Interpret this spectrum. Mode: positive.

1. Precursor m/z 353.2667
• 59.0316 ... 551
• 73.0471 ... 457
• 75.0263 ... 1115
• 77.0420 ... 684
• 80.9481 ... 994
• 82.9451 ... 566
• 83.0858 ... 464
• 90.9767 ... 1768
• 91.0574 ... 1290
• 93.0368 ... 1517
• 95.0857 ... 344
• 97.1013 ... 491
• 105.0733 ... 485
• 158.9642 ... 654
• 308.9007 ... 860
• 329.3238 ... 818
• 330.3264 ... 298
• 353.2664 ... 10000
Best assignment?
Composition C19H38NaO4+; not identified further. This ion alone may not settle the call. RT = 5.8 min

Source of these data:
Organism or sample type: Homo sapiens
Mass spectrometer: Q Exactive
Study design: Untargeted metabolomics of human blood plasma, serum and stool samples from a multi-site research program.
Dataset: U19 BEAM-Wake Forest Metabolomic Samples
